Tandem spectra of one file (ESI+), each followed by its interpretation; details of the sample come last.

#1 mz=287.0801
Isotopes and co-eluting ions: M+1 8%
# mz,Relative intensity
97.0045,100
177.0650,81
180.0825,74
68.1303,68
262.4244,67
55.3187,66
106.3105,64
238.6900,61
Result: Ion formula probably C9H21O6P2+. This scan alone may not settle the call. Some main peaks are unassigned, so the spectrum may be mixed. RT 863 s. Energy setting: 50.

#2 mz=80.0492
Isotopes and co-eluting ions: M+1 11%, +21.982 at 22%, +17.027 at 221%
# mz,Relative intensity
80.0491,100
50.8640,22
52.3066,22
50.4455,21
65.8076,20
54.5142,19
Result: Ion formula probably C5H6N+. Possibly formed in the source. Some main peaks are unassigned, so the spectrum may be mixed. RT 864 s. Energy setting: 50.

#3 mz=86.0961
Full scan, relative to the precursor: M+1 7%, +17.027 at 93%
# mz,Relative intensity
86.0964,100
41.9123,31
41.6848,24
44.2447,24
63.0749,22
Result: Composition C5H12N+; not identified further. This scan alone may not settle the call. Some main peaks are unassigned, so the spectrum may be mixed. RT 865 s. Energy setting: 50.

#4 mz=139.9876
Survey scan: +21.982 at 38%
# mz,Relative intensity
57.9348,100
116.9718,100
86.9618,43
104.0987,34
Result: Likely inorganic or metal-containing ion. RT 866 s. Energy setting: 50.

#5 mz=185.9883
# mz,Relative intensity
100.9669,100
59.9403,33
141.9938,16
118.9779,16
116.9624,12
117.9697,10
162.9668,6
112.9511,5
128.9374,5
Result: Likely inorganic or metal-containing ion. The spectrum may be mixed. RT 866 s. Energy setting: 50.

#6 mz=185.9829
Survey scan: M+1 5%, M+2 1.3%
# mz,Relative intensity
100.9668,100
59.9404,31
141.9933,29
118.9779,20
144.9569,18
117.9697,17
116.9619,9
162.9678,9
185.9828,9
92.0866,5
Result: Likely inorganic or metal-containing ion. RT 866 s. Energy setting: 50.

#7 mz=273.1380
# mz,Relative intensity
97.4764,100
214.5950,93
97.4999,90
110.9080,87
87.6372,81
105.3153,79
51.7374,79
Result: Composition C19H17N2+; not identified further. This scan alone may not settle the call. Some main peaks are unassigned, so the spectrum may be mixed. The spectrum may be mixed. RT 869 s. Energy setting: 50.

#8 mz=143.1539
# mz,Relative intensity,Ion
100.1120,100,C6H14N+
72.0806,70,C4H10N+
92.2406,47,
Result: Composition C8H19N2+; not identified further. The spectrum may be mixed. RT 870 s. Energy setting: 50.

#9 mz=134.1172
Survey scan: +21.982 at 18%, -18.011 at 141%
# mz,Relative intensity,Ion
72.0807,100,C4H10N+
70.8079,34,
47.4230,29,
Result: Composition C6H16NO2+; not identified further. This ion alone may not settle the call. RT 875 s. Energy setting: 50.

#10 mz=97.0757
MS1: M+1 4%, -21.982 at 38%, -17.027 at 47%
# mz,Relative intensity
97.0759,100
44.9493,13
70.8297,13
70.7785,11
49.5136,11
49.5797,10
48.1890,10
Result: Composition C5H9N2+; not identified further. This scan alone may not settle the call. RT 887 s. Energy setting: 50.

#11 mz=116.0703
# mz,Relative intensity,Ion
70.0651,100,C4H8N+
72.0809,85,C4H10N+
82.4842,20,
Result: C5H10NO2+; most likely C5H9NO2 as [M+H]+. No structure assigned. The spectrum may be mixed. RT 894 s. Energy setting: 50.
Structure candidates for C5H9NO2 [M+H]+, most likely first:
  0.14 Proline, O=C(O)C1CCCN1
  0.05 3,5-dimethyl-1,3-oxazolidin-2-one, CC1CN(C)C(=O)O1
  0.81 none of these

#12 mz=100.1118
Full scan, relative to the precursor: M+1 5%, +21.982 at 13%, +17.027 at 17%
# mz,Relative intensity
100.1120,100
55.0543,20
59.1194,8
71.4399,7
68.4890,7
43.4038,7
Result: Composition C6H14N+; not identified further. This scan alone may not settle the call. RT 900 s. Energy setting: 50.

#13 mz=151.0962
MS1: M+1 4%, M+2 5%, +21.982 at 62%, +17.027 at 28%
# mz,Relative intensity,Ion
45.0334,100,C2H5O+
69.6088,24,
92.8926,22,
63.8823,21,
62.8429,19,
Result: [M+H]+ of C6H14O4, probably Triethylene glycol, OCCOCCOCCO. This scan alone may not settle the call. RT 901 s. Energy setting: 50.
Structure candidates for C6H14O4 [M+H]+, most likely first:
  0.72 Triethylene glycol, OCCOCCOCCO
  0.28 none of these

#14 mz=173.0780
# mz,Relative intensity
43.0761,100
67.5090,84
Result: Composition C6H14NaO4+; not identified further. This ion alone may not settle the call. Some main peaks are unassigned, so the spectrum may be mixed. The spectrum may be mixed. RT 901 s. Energy setting: 50.

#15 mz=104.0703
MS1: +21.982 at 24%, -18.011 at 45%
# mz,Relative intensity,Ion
58.0649,100,C3H8N+
44.0493,56,C2H6N+
45.0158,43,
Result: C4H10NO2+; most likely C4H9NO2 as [M+H]+. No structure assigned. RT 901 s. Energy setting: 50.
Structure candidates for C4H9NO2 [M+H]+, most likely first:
  0.26 Dimethylglycine, CN(C)CC(=O)O
  0.05 N-Ethylglycine, CCNCC(=O)O
  0.04 3-amino-1-hydroxybutan-2-one, CC(N)C(=O)CO
  0.04 Methyl L-alaninate, COC(=O)C(C)N
  0.61 none of these

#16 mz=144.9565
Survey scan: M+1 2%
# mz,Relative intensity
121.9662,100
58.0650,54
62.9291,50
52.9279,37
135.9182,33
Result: Likely inorganic or metal-containing ion. RT 901 s. Energy setting: 50.

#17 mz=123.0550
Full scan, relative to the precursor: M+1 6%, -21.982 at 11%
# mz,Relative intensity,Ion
123.0552,100,C6H7N2O+ precursor
80.0495,23,C5H6N+
76.0943,10,
87.5049,6,
46.8927,6,
Result: Tentatively Nicotinamide, NC(=O)c1cccnc1 (C6H6N2O, [M+H]+). This scan alone may not settle the call. RT 901 s. Energy setting: 50.
Structure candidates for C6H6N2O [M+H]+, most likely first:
  0.54 Nicotinamide, NC(=O)c1cccnc1
  0.12 Isonicotinamide, NC(=O)c1ccncc1
  0.34 none of these

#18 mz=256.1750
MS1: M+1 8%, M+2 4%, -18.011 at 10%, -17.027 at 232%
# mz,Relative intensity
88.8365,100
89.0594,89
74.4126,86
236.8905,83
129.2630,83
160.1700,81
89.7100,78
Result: Composition C10H26NO6+; not identified further. This ion alone may not settle the call. Some main peaks are unassigned, so the spectrum may be mixed. RT 901 s. Energy setting: 50.

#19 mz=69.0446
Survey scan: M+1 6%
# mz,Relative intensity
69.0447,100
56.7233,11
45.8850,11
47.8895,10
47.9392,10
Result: Composition C3H5N2+; not identified further. Possibly formed in the source. RT 902 s. Energy setting: 50.

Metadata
Acquired on: Thermo Orbitrap Exploris 240
Run type: blank
Project: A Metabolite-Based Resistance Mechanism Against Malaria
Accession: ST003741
